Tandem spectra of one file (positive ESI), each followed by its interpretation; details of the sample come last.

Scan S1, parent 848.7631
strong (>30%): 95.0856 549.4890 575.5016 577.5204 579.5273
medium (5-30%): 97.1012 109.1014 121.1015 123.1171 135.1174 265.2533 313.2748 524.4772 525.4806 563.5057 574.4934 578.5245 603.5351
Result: Tentative composition C53H100NO6+. tR 1667 s.

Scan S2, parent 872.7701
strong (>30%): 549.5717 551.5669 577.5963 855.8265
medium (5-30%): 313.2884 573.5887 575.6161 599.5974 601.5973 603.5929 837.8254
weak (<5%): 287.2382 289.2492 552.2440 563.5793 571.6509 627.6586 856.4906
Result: Tentative composition C55H102NO6+. tR 1669 s.

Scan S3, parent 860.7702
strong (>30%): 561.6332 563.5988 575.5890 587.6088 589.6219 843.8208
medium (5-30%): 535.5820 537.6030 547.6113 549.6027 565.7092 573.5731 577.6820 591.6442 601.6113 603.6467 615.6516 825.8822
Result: Tentative composition C54H102NO6+. tR 1670 s.

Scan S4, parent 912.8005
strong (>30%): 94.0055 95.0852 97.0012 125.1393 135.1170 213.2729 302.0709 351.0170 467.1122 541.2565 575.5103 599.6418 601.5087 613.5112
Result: Ion formula C58H106NO6+; adduct and structure open. tR 1671 s.

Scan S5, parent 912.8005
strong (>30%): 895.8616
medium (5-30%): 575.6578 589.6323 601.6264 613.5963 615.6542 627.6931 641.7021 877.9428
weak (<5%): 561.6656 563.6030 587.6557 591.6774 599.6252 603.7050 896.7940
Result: Tentative composition C58H106NO6+. Some main peaks are unassigned, so the spectrum may be mixed. tR 1671 s.

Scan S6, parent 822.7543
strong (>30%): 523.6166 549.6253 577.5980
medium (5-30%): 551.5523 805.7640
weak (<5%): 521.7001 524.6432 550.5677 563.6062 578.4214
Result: Tentative composition C51H100NO6+. tR 1672 s.

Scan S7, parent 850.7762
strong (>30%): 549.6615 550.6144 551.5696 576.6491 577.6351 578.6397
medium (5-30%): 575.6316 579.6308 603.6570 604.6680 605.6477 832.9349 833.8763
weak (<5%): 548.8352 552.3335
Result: Tentative composition C53H102NO6+. What was isolated is the M+2 isotope of that ion. tR 1673 s.

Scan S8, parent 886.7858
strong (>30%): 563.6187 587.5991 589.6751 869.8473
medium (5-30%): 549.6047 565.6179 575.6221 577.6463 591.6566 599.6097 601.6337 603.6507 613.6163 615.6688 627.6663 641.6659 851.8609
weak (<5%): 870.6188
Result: Tentative composition C56H104NO6+. tR 1674 s.

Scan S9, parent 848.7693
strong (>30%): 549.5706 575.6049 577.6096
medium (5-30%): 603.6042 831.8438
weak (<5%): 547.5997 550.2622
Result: Ion formula C53H102NO6+; adduct and structure open. A better scan would help confirm this. tR 1675 s.

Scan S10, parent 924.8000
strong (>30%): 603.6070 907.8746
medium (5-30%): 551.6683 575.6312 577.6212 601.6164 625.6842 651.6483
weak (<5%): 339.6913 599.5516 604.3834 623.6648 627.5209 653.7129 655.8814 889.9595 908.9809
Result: Tentative composition C59H106NO6+. tR 1676 s.

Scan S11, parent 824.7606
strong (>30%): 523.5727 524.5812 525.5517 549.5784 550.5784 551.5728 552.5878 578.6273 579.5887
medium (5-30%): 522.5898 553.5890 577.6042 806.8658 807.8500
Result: Ion formula C51H100NO6+; adduct and structure open. What was isolated is the M+2 isotope of that ion. tR 1676 s.

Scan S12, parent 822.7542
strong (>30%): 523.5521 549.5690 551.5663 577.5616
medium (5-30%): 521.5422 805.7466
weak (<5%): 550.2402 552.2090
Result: Tentative composition C51H100NO6+. A better scan would help confirm this. tR 1681 s.

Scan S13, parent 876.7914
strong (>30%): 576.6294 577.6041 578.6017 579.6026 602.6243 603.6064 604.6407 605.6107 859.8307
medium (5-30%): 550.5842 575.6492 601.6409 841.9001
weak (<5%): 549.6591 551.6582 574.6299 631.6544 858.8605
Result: Tentative composition C55H104NO6+. What was isolated is the M+2 isotope of that ion. tR 1681 s.

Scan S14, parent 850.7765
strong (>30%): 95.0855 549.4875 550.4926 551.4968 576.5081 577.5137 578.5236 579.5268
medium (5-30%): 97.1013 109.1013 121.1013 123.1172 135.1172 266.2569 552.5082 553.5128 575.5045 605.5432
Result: Ion formula C53H102NO6+; adduct and structure open. What was isolated is the M+2 isotope of that ion. tR 1683 s.

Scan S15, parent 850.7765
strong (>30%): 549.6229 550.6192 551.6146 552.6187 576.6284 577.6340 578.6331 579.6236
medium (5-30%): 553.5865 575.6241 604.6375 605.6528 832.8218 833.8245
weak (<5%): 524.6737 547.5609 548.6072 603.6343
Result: Tentative composition C53H102NO6+. What was isolated is the M+2 isotope of that ion. tR 1683 s.

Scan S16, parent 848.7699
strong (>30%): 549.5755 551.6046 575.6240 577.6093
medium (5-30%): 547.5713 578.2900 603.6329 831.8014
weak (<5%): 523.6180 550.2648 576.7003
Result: Ion formula C53H102NO6+; adduct and structure open. A better scan would help confirm this. tR 1685 s.

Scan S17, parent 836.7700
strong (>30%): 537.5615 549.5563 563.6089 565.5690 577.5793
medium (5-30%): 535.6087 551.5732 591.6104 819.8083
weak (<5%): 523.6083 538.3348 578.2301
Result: Tentative composition C52H102NO6+. A better scan would help confirm this. tR 1686 s.

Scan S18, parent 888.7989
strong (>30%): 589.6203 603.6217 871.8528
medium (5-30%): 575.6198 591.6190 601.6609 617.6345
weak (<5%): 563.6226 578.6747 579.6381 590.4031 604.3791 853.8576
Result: Tentative composition C56H106NO6+. A better scan would help confirm this. tR 1686 s.

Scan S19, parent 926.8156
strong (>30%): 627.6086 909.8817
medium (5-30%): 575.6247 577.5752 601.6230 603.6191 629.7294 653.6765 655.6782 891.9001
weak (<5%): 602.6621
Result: Tentative composition C59H108NO6+. Some main peaks are unassigned, so the spectrum may be mixed. tR 1687 s.

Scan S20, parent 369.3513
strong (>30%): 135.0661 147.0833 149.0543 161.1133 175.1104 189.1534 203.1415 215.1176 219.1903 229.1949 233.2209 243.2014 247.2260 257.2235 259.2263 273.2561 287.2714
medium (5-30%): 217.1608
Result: Tentative composition C27H45+. A better scan would help confirm this. Some main peaks are unassigned, so the spectrum may be mixed. tR 1688 s.

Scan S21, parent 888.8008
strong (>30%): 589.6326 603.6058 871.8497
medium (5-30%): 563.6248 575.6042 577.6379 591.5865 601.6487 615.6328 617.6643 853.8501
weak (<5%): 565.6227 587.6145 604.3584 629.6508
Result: Tentative composition C56H106NO6+. tR 1695 s.

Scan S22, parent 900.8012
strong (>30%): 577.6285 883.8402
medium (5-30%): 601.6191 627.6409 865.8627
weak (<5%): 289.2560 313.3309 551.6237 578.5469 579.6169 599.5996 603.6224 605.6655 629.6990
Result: Tentative composition C57H106NO6+. tR 1697 s.
Assigned peaks: 577.6285 C40H81O+

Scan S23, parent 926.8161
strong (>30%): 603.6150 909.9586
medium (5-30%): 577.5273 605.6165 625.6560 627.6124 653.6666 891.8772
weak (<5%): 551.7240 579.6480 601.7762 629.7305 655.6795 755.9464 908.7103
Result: Tentative composition C59H108NO6+. tR 1698 s.

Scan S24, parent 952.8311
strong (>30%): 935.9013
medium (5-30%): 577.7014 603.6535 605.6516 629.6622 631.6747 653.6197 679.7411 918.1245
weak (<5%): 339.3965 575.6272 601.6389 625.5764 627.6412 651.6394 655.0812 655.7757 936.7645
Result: Tentative composition C61H110NO6+. Some main peaks are unassigned, so the spectrum may be mixed. tR 1698 s.

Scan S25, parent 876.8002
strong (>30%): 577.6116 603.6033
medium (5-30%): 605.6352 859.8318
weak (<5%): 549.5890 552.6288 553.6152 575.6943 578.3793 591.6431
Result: Ion formula C55H106NO6+; adduct and structure open. A better scan would help confirm this. tR 1700 s.

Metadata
Species: Homo sapiens
Mass spectrometer: LTQ Orbitrap Velos
Sample: method: positive ion mode lipidomics, LC-MS/MS; time: 72 h; strain: Huh7 cell line; dose: 5 uM; material: cultured cells (lipid extract)
Dataset: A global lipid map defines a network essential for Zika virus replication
Keywords: lipidomics, Zika virus
MassIVE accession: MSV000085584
